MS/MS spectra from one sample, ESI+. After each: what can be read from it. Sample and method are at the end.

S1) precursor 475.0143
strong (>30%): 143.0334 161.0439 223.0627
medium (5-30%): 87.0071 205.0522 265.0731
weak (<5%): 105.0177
Likely metal adduct ion. Confidence 0.73. Eluted at 6.2 min.

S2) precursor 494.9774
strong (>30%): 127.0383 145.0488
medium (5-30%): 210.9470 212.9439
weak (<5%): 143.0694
Fragments with one fitting formula: 145.0488 C6H9O4+, 127.0383 C6H7O3+. No formula scored well. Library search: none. Eluted at 6.2 min.

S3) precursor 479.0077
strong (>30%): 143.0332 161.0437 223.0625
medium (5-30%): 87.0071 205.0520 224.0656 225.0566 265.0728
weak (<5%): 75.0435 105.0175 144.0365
Fragments with one fitting formula: 161.0437 C6H9O5+, 143.0332 C6H7O4+, 87.0071 C3H3O3+. No formula scored well. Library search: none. Eluted at 6.2 min.

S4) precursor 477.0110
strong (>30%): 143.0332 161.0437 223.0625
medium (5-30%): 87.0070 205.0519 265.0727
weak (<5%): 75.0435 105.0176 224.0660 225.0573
Fragments with one fitting formula: 161.0437 C6H9O5+, 143.0332 C6H7O4+, 87.0070 C3H3O3+. No formula scored well. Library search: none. Eluted at 6.2 min.

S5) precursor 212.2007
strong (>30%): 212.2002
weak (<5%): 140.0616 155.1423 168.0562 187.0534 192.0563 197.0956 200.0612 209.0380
Ion formula probably C13H26NO+. May be an in-source fragment. Eluted at 6.2 min.

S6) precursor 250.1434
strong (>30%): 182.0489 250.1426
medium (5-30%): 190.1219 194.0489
Ion formula C14H20NO3+; adduct and structure open. This scan alone may not settle the call. Eluted at 6.3 min.

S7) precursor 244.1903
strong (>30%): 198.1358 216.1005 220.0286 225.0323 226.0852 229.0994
Ion formula C13H26NO3+; adduct and structure open. This scan alone may not settle the call. Eluted at 6.4 min.

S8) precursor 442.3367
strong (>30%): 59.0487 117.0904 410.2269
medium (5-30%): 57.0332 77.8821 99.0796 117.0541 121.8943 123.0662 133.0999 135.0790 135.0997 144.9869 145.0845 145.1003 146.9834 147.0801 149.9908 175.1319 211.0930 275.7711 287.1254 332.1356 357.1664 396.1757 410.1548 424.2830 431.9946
[M+NH4]+ of C21H44O8, probably PPG (7), CC(O)COC(C)COC(C)COC(C)COC(C)COC(C)COC(C)CO. Class: Organooxygen compounds. Confidence 0.83. Eluted at 6.5 min.
Ranked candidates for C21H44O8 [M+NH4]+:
PPG (7), CC(O)COC(C)COC(C)COC(C)COC(C)COC(C)COC(C)CO 83%
none of these 17%
Peaks:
175.1319: C9H19O3+
147.0801: C10H11O+
145.1003: C11H13+
145.0845: C7H13O3+
135.0790: C9H11O+
133.0999: C10H13+
117.0904: C6H13O2+
117.0541: C5H9O3+
99.0796: C6H11O+
59.0487: C3H7O+
57.0332: C3H5O+

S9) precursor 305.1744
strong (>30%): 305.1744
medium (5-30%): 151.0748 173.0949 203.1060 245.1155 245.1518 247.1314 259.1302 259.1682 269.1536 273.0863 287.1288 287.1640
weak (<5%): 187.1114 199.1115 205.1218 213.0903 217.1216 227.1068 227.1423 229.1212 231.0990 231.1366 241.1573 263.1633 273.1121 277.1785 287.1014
Ion formula C18H25O4+; adduct and structure open. Confidence 1.00. Eluted at 6.5 min.
Peaks:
305.1744: C18H25O4+ precursor
277.1785: C17H25O3+ loss of CO
263.1633: C16H23O3+ loss of C2H2O
259.1682: C17H23O2+ loss of CH2O2
247.1314: C15H19O3+ loss of C3H6O
245.1518: C16H21O2+ loss of C2H4O2
245.1155: C15H17O3+ loss of C3H8O
241.1573: C17H21O+ loss of CH2O2 + H2O
231.1366: C15H19O2+ loss of C3H6O2
229.1212: C15H17O2+ loss of C3H8O2
227.1423: C16H19O+ loss of C2H6O3
217.1216: C14H17O2+ loss of C4H8O2
205.1218: C13H17O2+ loss of C5H8O2
203.1060: C13H15O2+ loss of C5H10O2
199.1115: C14H15O+ loss of C4H10O3
187.1114: C13H15O+ loss of C5H10O3
173.0949: C12H13O+ loss of C6H12O3
151.0748: C9H11O2+ loss of C9H14O2

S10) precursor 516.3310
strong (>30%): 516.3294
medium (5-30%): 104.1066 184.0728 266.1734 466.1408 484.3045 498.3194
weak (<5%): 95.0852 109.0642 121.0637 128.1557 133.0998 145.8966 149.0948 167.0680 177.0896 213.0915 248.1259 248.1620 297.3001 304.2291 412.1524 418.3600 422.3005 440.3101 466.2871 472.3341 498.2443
Losses from the precursor: H2O to 498.3194. Fragments with one fitting formula: 109.0642 C7H9O+, 104.1066 C5H14NO+. Often a marker: 104.1066 (choline); isomers are possible. No formula scored well. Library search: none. Eluted at 6.5 min.

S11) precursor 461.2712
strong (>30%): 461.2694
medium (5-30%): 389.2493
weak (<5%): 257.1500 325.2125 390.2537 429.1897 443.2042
Likely formula C21H42O9 ([M+Na]+, ion C21H42NaO9+). This scan alone may not settle the call. Confidence 0.92. Eluted at 6.5 min.
Ranked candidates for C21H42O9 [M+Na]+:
CCCCCCOCCOCCOCCOCCOCCOCCOCCC(=O)O 42%
CC(O)COC(C)COC(C)COC(C)COC(C)COC(C)COCCC(=O)O 6%
none of these 52%
Peaks:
461.2694: C21H42NaO9+ precursor
389.2493: C18H38NaO7+ loss of C3H4O2

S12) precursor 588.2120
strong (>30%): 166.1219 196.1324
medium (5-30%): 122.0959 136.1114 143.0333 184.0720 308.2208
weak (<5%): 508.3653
Ranked ion formulas (unconfirmed): C22H38NO17+ (82% of fragment height). If C22H38NO17+: main product ions: 308.2208 C18H30NO3+, 196.1324 C11H18NO2+, 166.1219 C10H16NO+, 143.0333 C6H7O4+, 136.1114 C9H14N+, 122.0959 C8H12N+. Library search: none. Eluted at 6.6 min.

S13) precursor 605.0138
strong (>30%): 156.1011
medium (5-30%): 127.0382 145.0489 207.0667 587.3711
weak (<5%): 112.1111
Fragments with one fitting formula: 156.1011 C8H14NO2+, 145.0489 C6H9O4+, 127.0382 C6H7O3+. Ranked ion formulas (unconfirmed): C13H20N4NaO18P2+ (65% of fragment height). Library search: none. Eluted at 6.7 min.

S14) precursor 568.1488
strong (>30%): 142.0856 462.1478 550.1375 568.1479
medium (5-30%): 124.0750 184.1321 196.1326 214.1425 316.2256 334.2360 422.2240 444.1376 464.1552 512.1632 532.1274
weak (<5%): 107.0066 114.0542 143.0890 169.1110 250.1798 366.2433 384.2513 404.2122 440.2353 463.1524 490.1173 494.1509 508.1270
Fragments with one fitting formula: 142.0856 C7H12NO2+, 124.0750 C7H10NO+. No formula scored well. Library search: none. Eluted at 6.7 min.

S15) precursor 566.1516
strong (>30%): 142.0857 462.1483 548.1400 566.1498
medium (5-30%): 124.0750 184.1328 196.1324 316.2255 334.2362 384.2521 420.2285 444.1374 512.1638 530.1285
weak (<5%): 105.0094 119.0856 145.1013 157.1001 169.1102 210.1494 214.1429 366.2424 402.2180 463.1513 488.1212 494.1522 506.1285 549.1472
Losses from the precursor: H2O to 548.1400, 2 H2O to 530.1285. Fragments with one fitting formula: 142.0857 C7H12NO2+, 124.0750 C7H10NO+. Ranked ion formulas (unconfirmed): C28H34KNO5PS+ (95% of fragment height). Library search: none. Eluted at 6.7 min.

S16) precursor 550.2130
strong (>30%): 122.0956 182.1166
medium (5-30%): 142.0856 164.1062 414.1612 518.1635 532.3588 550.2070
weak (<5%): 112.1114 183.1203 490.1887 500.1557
Fragments with one fitting formula: 164.1062 C10H14NO+, 142.0856 C7H12NO2+, 122.0956 C8H12N+. No formula scored well. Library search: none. Eluted at 6.7 min.

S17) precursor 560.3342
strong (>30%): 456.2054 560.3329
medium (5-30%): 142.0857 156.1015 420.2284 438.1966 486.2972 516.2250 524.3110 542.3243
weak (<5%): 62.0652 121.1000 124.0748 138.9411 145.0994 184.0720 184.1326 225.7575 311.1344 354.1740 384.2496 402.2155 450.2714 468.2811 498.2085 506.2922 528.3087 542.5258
Ion formula probably C28H51NO8P+. This spectrum alone may not be enough to confirm it. Eluted at 6.7 min.

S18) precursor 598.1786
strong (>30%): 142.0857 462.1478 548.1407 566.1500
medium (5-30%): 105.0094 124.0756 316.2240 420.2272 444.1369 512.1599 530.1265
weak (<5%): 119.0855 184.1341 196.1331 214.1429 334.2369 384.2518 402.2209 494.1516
Losses from the precursor: CH4O to 566.1500. Fragments with one fitting formula: 142.0857 C7H12NO2+, 124.0756 C7H10NO+. No formula scored well. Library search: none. Eluted at 6.7 min.

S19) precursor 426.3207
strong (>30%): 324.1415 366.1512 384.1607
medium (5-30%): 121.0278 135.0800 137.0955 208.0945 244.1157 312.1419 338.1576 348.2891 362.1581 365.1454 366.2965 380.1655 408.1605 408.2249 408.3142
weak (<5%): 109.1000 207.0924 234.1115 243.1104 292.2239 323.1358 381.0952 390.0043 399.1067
Ion formula C24H44NO5+; adduct and structure open. This scan alone may not settle the call. Much of the strong signal is not assigned to this ion. Eluted at 6.8 min.

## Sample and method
Source given for the study: environmental samples
Instrument: LTQ Orbitrap Elite
Material: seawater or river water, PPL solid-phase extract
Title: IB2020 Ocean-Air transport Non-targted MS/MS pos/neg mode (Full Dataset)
